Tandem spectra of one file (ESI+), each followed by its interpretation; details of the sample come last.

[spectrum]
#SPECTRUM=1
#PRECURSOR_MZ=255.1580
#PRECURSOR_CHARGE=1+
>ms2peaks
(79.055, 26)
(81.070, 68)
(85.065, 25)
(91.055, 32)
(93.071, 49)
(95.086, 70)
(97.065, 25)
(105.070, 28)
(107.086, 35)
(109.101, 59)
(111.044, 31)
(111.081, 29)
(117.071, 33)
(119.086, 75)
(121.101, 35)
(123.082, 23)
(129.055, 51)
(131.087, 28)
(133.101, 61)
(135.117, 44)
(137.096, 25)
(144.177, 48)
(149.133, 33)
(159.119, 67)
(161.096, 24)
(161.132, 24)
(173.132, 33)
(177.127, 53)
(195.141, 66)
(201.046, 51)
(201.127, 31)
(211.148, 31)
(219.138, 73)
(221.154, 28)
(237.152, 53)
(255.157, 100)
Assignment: Precursor loses 2 H2O to 219.138, 3 H2O to 201.127, C6H10O4 to 109.101. By mass alone: 161.132 C12H17+, 149.133 C11H17+, 119.086 C9H11+, 109.101 C8H13+, 107.086 C8H11+, 105.070 C8H9+, 95.086 C7H11+, 91.055 C7H7+, 85.065 C5H9O+, 81.070 C6H9+, 79.055 C6H7+. Possible markers: 91.055 (benzyl or tropylium). tR 206 s.

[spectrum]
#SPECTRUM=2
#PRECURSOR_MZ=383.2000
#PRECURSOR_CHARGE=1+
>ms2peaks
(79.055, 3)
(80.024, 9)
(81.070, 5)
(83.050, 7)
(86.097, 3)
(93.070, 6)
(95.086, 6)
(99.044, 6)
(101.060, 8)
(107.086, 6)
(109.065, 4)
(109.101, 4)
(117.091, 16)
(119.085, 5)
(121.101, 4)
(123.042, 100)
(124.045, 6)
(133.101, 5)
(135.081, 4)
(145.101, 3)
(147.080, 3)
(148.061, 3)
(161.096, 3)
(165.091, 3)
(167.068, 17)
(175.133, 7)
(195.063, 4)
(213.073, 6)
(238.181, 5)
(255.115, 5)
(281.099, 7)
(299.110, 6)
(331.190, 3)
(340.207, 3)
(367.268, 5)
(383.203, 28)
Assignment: By mass alone: 119.085 C9H11+, 107.086 C8H11+, 95.086 C7H11+, 93.070 C7H9+, 83.050 C5H7O+, 81.070 C6H9+, 80.024 C3H2N3+. tR 191 s.

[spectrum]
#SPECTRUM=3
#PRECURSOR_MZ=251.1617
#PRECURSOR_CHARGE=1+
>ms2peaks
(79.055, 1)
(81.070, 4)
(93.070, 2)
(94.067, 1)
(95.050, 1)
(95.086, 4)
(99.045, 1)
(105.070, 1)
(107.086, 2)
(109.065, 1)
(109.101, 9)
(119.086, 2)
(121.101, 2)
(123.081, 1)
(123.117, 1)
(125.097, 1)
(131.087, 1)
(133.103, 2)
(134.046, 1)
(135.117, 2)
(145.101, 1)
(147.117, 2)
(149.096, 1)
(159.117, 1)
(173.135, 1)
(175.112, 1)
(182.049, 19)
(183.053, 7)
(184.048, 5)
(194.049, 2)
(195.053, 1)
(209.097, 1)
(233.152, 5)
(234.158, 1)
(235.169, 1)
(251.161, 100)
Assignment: Precursor loses H2O to 233.152. By mass alone: 123.117 C9H15+, 109.101 C8H13+, 95.086 C7H11+, 81.070 C6H9+. tR 213 s.

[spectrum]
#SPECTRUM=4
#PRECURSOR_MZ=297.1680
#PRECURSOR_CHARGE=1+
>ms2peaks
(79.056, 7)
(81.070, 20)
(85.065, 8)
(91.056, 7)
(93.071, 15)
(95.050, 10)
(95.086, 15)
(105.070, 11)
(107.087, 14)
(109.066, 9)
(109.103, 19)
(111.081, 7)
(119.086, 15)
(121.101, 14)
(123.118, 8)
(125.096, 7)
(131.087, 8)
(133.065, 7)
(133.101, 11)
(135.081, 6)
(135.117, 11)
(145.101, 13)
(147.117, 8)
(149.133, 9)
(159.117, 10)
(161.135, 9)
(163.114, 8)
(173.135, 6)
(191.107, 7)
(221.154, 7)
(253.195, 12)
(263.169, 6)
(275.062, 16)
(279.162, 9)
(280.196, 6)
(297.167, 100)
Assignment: Tentative composition C14H26NaO5+. Another ion of the same compound would help confirm this. tR 187 s.
Peaks:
m/z 297.167 C14H26NaO5+ precursor
m/z 221.154 C14H21O2+ (H5NaO3 lost)
m/z 191.107 C12H15O2+ (C2H11NaO3 lost)
m/z 149.133 C11H17+ (C3H9NaO5 lost)
m/z 135.081 C9H11O+ (C5H15NaO4 lost)
m/z 133.065 C9H9O+ (C5H17NaO4 lost)
m/z 125.096 C8H13O+ (C6H13NaO4 lost)
m/z 119.086 C9H11+ (C5H15NaO5 lost)
m/z 111.081 C7H11O+ (C7H15NaO4 lost)
m/z 105.070 C8H9+ (C6H17NaO5 lost)
m/z 95.086 C7H11+
m/z 95.050 C6H7O+
m/z 85.065 C5H9O+
m/z 81.070 C6H9+

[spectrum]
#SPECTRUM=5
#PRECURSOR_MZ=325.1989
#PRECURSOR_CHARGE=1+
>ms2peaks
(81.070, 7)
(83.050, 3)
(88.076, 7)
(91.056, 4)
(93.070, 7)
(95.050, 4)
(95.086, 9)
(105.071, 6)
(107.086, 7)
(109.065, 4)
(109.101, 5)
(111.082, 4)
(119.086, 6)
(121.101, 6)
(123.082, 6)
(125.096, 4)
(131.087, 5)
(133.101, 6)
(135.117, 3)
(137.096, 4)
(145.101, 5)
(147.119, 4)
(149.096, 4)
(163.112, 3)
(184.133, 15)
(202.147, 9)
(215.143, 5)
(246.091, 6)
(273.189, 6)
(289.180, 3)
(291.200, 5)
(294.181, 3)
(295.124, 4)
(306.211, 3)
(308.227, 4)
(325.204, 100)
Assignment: Tentative composition C18H29O5+. A better scan would help confirm this. tR 193 s.

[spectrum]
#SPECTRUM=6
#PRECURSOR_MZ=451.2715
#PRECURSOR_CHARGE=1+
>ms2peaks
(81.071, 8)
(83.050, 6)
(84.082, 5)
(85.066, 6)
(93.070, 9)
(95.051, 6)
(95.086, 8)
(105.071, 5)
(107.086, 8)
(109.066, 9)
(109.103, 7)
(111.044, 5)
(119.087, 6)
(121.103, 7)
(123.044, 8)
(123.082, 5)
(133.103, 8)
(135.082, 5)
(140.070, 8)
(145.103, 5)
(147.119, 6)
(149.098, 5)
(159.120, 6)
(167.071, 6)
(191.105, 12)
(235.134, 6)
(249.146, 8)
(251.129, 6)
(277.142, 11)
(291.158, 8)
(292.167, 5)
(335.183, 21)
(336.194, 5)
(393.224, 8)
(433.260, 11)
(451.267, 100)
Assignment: By mass alone: 109.066 C7H9O+, 107.086 C8H11+, 95.086 C7H11+, 93.070 C7H9+, 84.082 C5H10N+, 81.071 C6H9+. Possible markers: 84.082 (lysine or pipecolate immonium). tR 199 s.

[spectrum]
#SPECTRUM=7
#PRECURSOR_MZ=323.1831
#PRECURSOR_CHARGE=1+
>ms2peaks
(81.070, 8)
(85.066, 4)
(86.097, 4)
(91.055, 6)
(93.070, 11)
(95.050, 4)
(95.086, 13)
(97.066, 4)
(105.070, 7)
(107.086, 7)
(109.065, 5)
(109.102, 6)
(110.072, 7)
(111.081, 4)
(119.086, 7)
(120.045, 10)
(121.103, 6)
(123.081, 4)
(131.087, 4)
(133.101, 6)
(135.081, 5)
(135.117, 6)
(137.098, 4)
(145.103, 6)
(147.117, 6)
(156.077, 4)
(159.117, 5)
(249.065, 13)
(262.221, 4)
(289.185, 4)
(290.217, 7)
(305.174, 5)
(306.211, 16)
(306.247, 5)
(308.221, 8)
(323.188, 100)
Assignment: Precursor loses H2O to 305.174. By mass alone: 119.086 C9H11+, 109.102 C8H13+, 107.086 C8H11+, 105.070 C8H9+, 95.086 C7H11+, 95.050 C6H7O+, 93.070 C7H9+, 91.055 C7H7+, 86.097 C5H12N+, 81.070 C6H9+. Possible markers: 91.055 (benzyl or tropylium), 86.097 (leucine or isoleucine immonium). tR 206 s.

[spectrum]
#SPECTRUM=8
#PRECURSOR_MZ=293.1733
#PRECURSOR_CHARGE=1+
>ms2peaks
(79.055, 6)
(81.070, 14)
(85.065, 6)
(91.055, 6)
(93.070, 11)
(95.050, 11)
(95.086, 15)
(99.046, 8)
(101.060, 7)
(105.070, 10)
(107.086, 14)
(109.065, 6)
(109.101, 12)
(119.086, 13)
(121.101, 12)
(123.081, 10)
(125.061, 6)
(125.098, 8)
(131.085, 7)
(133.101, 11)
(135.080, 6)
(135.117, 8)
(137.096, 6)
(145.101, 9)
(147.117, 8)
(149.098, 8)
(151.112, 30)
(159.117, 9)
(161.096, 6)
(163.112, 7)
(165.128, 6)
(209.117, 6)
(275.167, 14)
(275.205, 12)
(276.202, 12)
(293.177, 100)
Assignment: C17H25O4+; most likely C17H24O4 as [M+H]+. No structure assigned. tR 187 s.
Peaks:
m/z 293.177 C17H25O4+ precursor
m/z 209.117 C12H17O3+ (C5H8O lost)
m/z 165.128 C11H17O+ (C6H8O3 lost)
m/z 163.112 C11H15O+ (C6H10O3 lost)
m/z 161.096 C11H13O+ (C6H12O3 lost)
m/z 151.112 C10H15O+ (C7H10O3 lost)
m/z 137.096 C9H13O+ (C8H12O3 lost)
m/z 135.080 C9H11O+ (C8H14O3 lost)
m/z 131.085 C10H11+ (C7H14O4 lost)
m/z 123.081 C8H11O+ (C9H14O3 lost)
m/z 119.086 C9H11+ (C8H14O4 lost)
m/z 109.101 C8H13+ (C9H12O4 lost)
m/z 109.065 C7H9O+ (C10H16O3 lost)
m/z 107.086 C8H11+ (C9H14O4 lost)
m/z 105.070 C8H9+ (C9H16O4 lost)
m/z 101.060 C5H9O2+ (C12H16O2 lost)
m/z 95.086 C7H11+ (C10H14O4 lost)
m/z 95.050 C6H7O+ (C11H18O3 lost)
m/z 93.070 C7H9+
m/z 91.055 C7H7+
m/z 85.065 C5H9O+
m/z 81.070 C6H9+
m/z 79.055 C6H7+

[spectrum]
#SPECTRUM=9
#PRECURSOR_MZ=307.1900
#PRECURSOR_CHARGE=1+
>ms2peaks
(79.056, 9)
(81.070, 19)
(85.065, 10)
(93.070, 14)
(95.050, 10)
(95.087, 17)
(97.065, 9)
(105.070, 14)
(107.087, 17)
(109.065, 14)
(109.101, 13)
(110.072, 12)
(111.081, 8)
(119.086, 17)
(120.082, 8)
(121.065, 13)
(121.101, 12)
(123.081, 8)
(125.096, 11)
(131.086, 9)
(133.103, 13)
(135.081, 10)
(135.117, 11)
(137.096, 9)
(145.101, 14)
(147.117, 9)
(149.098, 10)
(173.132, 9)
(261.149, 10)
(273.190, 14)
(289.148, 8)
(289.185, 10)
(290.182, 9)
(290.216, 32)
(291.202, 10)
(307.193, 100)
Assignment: Precursor loses C2H6O to 261.149. By mass alone: 173.132 C13H17+, 131.086 C10H11+, 119.086 C9H11+, 109.101 C8H13+, 105.070 C8H9+, 93.070 C7H9+, 85.065 C5H9O+, 81.070 C6H9+. tR 187 s.

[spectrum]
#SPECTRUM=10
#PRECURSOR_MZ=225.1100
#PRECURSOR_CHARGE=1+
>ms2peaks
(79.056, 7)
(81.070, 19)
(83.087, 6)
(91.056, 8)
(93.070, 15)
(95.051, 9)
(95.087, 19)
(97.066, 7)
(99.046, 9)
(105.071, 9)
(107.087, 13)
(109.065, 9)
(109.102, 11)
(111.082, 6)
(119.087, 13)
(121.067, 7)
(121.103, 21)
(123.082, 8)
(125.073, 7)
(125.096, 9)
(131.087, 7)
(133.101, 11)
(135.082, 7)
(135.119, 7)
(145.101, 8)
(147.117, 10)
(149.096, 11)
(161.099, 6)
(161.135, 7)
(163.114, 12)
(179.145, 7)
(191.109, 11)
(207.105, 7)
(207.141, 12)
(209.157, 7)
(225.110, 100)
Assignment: Tentative composition C10H18NaO4+. Another ion of the same compound would help confirm this. tR 185 s.

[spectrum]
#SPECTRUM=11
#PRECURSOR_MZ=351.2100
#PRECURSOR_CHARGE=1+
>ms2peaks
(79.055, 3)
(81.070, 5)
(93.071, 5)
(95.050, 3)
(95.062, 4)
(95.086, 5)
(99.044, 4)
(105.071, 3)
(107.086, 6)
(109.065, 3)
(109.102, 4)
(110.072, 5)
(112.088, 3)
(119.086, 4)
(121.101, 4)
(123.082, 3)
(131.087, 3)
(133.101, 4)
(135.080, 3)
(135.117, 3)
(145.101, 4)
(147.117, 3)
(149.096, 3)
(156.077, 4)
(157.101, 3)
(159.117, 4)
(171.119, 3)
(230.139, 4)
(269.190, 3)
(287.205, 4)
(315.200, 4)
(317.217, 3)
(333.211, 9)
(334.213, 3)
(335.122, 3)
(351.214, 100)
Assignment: By mass alone: 157.101 C12H13+, 119.086 C9H11+, 109.102 C8H13+, 107.086 C8H11+, 95.086 C7H11+, 95.050 C6H7O+, 93.071 C7H9+, 81.070 C6H9+, 79.055 C6H7+. tR 205 s.

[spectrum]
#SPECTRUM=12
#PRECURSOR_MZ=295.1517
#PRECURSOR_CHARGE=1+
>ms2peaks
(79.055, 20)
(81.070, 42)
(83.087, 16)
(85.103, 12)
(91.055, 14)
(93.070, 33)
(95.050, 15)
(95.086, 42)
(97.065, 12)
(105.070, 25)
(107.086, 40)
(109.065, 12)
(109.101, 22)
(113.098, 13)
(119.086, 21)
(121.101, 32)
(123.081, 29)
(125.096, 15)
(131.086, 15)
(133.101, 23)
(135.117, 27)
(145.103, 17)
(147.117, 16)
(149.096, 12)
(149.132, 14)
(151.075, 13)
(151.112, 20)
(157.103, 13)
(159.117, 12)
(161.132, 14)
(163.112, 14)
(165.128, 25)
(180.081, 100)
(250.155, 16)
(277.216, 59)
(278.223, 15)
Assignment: By mass alone: 149.132 C11H17+, 131.086 C10H11+, 119.086 C9H11+, 109.101 C8H13+, 107.086 C8H11+, 105.070 C8H9+, 95.086 C7H11+, 93.070 C7H9+, 91.055 C7H7+, 81.070 C6H9+, 79.055 C6H7+. tR 216 s.

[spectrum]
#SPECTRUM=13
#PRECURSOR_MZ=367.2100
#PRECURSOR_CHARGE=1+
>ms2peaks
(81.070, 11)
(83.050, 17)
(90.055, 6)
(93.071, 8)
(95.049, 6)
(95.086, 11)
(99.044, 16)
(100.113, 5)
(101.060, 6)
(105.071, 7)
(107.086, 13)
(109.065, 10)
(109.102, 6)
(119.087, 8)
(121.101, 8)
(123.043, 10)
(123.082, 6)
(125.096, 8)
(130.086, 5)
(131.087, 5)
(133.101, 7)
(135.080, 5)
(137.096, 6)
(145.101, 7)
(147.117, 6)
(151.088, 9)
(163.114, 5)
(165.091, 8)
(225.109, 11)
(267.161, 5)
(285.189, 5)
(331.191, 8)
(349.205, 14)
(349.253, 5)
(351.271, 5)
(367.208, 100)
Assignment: Precursor loses 2 H2O to 331.191. By mass alone: 109.102 C8H13+, 107.086 C8H11+, 101.060 C5H9O2+, 100.113 C6H14N+, 95.086 C7H11+, 90.055 C3H8NO2+, 83.050 C5H7O+, 81.070 C6H9+. tR 195 s.

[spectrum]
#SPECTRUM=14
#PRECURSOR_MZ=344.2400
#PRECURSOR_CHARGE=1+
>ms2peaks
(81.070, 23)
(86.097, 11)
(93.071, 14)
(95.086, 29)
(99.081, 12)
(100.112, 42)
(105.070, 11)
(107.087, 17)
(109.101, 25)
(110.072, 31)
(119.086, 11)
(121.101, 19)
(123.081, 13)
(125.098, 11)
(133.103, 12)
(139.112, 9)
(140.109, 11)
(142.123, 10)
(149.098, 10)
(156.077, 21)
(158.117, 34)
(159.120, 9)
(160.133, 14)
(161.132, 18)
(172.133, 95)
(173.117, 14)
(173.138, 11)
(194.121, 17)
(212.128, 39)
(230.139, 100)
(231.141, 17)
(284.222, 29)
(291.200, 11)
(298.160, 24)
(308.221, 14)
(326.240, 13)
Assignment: Tentative composition C18H34NO5+. A better scan would help confirm this. tR 194 s.
Peaks:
m/z 308.221 C18H30NO3+ (2 H2O lost)
m/z 284.222 C16H30NO3+ (C2H4O2 lost)
m/z 230.139 C11H20NO4+ (C7H14O lost)
m/z 212.128 C11H18NO3+ (C7H16O2 lost)
m/z 173.117 C9H17O3+ (C9H17NO2 lost)
m/z 172.133 C9H18NO2+ (C9H16O3 lost)
m/z 161.132 C12H17+ (C6H17NO5 lost)
m/z 160.133 C8H18NO2+ (C10H16O3 lost)
m/z 158.117 C8H16NO2+ (C10H18O3 lost)
m/z 142.123 C8H16NO+
m/z 139.112 C9H15O+
m/z 123.081 C8H11O+
m/z 119.086 C9H11+
m/z 109.101 C8H13+
m/z 105.070 C8H9+
m/z 100.112 C6H14N+
m/z 99.081 C6H11O+
m/z 95.086 C7H11+
m/z 86.097 C5H12N+
m/z 81.070 C6H9+

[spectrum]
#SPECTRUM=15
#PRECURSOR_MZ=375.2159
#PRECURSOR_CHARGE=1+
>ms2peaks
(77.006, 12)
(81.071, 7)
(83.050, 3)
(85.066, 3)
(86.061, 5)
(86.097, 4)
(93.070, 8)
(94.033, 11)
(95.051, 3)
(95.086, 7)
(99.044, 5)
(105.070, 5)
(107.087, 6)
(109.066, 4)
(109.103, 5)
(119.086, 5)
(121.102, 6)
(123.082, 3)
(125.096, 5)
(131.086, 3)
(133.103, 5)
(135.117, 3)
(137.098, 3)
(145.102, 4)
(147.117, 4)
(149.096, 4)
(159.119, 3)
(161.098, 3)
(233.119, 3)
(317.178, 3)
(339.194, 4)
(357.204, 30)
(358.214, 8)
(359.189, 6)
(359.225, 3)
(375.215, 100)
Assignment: Precursor loses 2 H2O to 339.194. By mass alone: 131.086 C10H11+, 119.086 C9H11+, 105.070 C8H9+, 95.086 C7H11+, 93.070 C7H9+, 86.097 C5H12N+, 86.061 C4H8NO+, 85.066 C5H9O+, 81.071 C6H9+. tR 193 s.

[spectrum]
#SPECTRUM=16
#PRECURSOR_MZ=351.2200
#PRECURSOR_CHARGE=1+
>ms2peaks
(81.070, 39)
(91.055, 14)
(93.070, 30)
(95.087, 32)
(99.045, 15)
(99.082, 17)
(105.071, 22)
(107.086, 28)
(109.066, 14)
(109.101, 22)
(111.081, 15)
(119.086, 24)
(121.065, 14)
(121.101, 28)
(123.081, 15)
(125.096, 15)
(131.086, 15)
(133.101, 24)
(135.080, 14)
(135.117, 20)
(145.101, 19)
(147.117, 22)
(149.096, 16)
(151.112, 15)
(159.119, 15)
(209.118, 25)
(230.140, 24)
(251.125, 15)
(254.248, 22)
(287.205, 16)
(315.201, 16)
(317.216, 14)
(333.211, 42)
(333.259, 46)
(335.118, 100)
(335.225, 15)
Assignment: Precursor loses H2O to 333.211, 2 H2O to 315.201, CH2O2 + H2O to 287.205. By mass alone: 131.086 C10H11+, 119.086 C9H11+, 109.101 C8H13+, 107.086 C8H11+, 99.045 C5H7O2+, 93.070 C7H9+, 91.055 C7H7+, 81.070 C6H9+. tR 211 s.

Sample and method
Species named by the depositors: Homo sapiens
Acquired on: Q Exactive
Preparation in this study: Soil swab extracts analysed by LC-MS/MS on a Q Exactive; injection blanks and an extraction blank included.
Sample: setting: pine forest; treatment: corpse decomposition; health: post rupture; material: soil beneath corpse left hip; time: 10 days since placement
Data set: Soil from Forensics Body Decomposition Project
